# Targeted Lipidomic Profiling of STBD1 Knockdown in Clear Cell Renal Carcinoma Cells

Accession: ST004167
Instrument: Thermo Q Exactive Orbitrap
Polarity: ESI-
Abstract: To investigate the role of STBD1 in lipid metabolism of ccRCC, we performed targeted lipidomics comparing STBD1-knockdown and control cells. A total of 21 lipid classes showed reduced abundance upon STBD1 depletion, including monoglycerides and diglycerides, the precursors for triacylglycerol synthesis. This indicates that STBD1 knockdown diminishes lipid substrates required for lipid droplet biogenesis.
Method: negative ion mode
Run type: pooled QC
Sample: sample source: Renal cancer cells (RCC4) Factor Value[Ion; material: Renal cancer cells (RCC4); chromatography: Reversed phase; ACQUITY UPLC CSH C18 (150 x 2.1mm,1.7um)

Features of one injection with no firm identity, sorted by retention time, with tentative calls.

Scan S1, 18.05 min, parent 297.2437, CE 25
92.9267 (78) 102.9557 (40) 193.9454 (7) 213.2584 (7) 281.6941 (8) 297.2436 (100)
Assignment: Composition C18H33O3-; not identified further. Much of the strong signal is not assigned to this ion. The spectrum may be mixed.

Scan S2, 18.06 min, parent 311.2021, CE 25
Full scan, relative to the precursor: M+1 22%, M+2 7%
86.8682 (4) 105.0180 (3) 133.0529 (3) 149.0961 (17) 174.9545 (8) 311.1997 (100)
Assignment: Ion formula probably C21H27O2-.

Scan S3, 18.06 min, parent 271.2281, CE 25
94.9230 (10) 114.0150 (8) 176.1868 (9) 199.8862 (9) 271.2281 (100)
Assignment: Ion formula probably C16H31O3-. The spectrum may be mixed.

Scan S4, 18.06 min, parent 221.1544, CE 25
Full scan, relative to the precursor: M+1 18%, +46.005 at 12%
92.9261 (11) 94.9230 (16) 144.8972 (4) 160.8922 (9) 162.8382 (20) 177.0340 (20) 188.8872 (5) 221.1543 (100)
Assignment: Composition C14H21O2-; not identified further. May be an in-source fragment.

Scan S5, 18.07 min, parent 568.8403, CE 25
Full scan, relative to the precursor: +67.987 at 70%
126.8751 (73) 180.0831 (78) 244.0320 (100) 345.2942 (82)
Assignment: Likely inorganic or metal-containing ion. This scan alone may not settle the call.

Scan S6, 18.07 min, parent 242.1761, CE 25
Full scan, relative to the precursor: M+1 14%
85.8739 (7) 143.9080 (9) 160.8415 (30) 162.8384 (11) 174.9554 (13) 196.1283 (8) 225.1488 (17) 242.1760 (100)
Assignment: Ion formula probably C13H24NO3-.

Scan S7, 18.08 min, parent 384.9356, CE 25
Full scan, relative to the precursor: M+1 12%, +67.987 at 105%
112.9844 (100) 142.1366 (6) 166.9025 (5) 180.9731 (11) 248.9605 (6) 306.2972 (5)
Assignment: Reads as salt cluster ion (C6O6F9Na2-).

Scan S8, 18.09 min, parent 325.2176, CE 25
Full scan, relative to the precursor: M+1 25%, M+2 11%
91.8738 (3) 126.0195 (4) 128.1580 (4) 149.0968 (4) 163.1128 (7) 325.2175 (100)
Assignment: Ion formula probably C22H29O2-.
Peak formulas, by exact mass: 149.0968: C10H13O-; 163.1128: C11H15O-; 325.2175: precursor

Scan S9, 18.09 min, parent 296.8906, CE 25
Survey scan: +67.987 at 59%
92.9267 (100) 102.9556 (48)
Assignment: Reads as salt cluster ion (C3H3O6Cl2Na4-). This scan alone may not settle the call.

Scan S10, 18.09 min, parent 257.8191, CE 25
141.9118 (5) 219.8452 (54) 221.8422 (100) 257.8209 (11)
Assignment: Likely inorganic or metal-containing ion. This scan alone may not settle the call.

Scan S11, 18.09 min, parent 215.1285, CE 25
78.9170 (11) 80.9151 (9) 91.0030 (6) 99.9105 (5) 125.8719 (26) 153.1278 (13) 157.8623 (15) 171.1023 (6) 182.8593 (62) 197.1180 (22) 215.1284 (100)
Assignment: Ion formula probably C11H19O4-. This scan alone may not settle the call. The spectrum may be mixed.

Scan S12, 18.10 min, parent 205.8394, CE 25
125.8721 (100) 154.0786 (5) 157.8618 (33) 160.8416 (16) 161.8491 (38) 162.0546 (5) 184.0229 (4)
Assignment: Likely inorganic or metal-containing ion.

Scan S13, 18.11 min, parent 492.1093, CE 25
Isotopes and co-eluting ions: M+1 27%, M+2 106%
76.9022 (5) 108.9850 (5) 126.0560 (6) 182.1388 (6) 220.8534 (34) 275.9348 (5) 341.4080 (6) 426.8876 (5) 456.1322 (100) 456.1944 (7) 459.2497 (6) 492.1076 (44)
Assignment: Precursor loses HCl to 456.1322. Formula: undetermined. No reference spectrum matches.

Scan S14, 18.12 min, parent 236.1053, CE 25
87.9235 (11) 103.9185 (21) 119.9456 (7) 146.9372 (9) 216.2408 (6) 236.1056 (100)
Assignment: Likely inorganic or metal-containing ion. This scan alone may not settle the call. The spectrum may be mixed.

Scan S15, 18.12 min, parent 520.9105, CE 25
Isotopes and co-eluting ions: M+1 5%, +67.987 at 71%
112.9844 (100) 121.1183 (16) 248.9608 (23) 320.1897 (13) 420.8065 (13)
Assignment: Likely inorganic or metal-containing ion.

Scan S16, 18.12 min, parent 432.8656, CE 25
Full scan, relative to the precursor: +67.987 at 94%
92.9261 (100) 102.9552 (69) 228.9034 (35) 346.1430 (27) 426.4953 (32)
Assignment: Likely inorganic or metal-containing ion.
